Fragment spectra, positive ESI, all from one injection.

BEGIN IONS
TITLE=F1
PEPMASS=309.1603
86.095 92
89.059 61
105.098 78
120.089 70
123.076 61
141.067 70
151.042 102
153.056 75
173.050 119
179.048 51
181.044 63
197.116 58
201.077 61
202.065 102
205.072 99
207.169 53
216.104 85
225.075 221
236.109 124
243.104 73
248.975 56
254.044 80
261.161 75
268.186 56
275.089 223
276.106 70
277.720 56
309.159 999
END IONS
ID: By mass alone: 89.059 C4H9O2+, 86.095 C5H12N+. Retention time: 159 s.

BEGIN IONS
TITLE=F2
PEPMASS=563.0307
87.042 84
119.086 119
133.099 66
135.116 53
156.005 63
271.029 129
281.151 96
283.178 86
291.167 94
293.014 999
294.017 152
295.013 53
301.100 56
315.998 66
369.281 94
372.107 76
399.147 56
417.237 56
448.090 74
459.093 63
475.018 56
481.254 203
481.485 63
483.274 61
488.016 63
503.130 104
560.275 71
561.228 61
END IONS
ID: By mass alone: 135.116 C10H15+, 119.086 C9H11+. Retention time: 159 s.

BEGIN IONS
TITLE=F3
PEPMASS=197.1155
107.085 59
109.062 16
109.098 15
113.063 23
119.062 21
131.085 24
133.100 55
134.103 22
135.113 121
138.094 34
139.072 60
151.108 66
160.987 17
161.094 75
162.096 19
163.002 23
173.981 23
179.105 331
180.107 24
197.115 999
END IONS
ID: Tentative composition C9H18NaO3+. The call may need more than this one scan. Retention time: 181 s.

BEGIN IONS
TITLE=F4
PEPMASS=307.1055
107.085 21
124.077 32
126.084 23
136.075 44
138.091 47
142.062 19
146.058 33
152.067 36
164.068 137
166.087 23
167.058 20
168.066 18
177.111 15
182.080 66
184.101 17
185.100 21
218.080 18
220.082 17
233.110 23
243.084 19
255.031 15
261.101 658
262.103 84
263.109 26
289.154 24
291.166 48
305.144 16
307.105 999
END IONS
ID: C18H15N2O3+; most likely C18H14N2O3 as [M+H]+. No structure assigned. (p = 0.73). Retention time: 184 s.
Fragment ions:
  m/z 136.075 C8H10NO+
  m/z 261.101 C17H13N2O+ (CH2O2 lost)
  m/z 307.105 C18H15N2O3+ (precursor)
Structure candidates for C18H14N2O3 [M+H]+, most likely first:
  O=c1c2c(cc3n1Cc1cc4ccccc4nc1-3)CC(O)OC2 (6%)
  CC(C(=O)O)c1c2ccccc2n2c1[nH]c(=O)c1ccccc12 (in silico) (4%)
  not listed (90%)

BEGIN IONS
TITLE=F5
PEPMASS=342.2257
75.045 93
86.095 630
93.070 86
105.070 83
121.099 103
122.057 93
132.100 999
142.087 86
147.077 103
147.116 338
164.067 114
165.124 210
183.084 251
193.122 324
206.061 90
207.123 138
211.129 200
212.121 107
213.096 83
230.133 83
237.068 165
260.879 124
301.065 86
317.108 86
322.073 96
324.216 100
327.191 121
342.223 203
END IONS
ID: By mass alone: 147.116 C11H15+, 142.087 C7H12NO2+, 105.070 C8H9+, 93.070 C7H9+. Retention time: 198 s.

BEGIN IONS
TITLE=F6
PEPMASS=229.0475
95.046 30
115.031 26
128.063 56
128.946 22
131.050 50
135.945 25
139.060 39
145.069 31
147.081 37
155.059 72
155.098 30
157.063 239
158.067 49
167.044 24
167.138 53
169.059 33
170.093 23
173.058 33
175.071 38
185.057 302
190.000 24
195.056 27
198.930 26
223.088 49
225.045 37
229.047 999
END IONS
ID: Tentative composition C11H10NaO4+. (p = 0.58). Retention time: 212 s.
Fragment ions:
  m/z 131.050 C9H7O+ (C2H3NaO3 lost)
  m/z 157.063 C9H10NaO+ (C2O3 lost)
  m/z 173.058 C9H10NaO2+ (C2O2 lost)
  m/z 185.057 C10H10NaO2+ (CO2 lost)
  m/z 229.047 C11H10NaO4+ (precursor)

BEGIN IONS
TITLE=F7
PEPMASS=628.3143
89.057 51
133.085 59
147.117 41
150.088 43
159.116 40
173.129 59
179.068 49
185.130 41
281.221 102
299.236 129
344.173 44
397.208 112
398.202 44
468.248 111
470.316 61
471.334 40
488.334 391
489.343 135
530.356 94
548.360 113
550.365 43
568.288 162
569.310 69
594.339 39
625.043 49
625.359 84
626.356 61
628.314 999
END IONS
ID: By mass alone: 159.116 C12H15+, 147.117 C11H15+. Retention time: 225 s.

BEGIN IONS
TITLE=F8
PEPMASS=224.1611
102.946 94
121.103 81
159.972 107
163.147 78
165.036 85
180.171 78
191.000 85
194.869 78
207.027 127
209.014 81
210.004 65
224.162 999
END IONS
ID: Tentative composition C11H23NNaO2+. This ion alone may not settle the call. Retention time: 267 s.

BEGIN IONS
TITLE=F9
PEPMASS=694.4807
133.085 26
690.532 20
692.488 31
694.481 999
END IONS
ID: Tentative composition C36H69O12+. What was isolated is the M+1 isotope of that ion. Retention time: 394 s.

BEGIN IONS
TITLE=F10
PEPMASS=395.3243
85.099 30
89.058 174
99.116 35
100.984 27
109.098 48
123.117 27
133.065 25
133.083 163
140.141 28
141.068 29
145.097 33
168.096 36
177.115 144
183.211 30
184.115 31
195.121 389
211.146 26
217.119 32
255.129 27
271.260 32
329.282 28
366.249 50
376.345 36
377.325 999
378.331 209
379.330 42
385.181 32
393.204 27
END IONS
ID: Tentative composition C23H43N2O3+. A better scan would help confirm this. Much of the strong signal is not assigned to this ion. Retention time: 423 s.

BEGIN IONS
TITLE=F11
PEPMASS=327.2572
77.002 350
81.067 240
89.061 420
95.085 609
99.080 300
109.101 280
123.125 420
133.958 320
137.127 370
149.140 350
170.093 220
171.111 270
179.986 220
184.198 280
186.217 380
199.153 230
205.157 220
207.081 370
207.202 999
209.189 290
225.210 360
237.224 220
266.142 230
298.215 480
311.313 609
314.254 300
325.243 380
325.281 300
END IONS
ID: By mass alone: 109.101 C8H13+, 95.085 C7H11+. Retention time: 428 s.

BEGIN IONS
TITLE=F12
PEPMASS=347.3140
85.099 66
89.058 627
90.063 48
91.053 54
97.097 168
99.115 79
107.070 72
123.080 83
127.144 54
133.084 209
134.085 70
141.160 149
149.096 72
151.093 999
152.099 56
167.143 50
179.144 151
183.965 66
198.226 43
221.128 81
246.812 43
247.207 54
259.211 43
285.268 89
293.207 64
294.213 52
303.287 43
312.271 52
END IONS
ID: Composition C20H43O4+; not identified further. A better scan would help confirm this. Much of the strong signal is not assigned to this ion. Retention time: 442 s.

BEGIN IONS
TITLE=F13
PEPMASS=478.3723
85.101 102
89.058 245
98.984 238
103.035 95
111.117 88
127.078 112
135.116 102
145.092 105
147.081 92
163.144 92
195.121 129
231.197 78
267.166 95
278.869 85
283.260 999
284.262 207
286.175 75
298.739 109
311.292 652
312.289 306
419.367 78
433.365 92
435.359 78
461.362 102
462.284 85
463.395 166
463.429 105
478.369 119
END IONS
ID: Tentative composition C25H52NO7+. This ion alone may not settle the call. Retention time: 480 s.

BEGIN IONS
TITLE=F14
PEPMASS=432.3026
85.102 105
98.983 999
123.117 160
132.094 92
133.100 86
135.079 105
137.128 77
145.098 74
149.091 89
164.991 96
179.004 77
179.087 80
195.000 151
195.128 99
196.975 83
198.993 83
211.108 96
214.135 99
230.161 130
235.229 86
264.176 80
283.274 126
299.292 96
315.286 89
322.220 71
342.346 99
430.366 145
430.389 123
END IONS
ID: By mass alone: 123.117 C9H15+, 85.102 C6H13+. Retention time: 498 s.

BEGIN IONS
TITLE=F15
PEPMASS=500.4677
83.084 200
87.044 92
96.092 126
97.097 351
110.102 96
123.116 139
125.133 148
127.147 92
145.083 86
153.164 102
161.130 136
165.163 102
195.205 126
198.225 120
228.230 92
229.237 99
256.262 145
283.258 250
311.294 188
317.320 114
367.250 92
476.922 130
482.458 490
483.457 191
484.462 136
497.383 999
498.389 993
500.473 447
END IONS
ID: Tentative composition C30H62NO4+. Much of the strong signal is not assigned to this ion. Retention time: 517 s.

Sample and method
Sample origin: Homo sapiens
Instrument: maXis impact HD
Preparation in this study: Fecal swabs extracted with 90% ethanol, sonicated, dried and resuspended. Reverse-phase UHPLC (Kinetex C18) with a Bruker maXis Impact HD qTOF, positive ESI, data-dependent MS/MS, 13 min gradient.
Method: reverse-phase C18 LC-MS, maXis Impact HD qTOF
Extract: 90% ethanol-water
Material: stool (fecal swab)
Data set: American Gut Phase 1 - Metabolomics
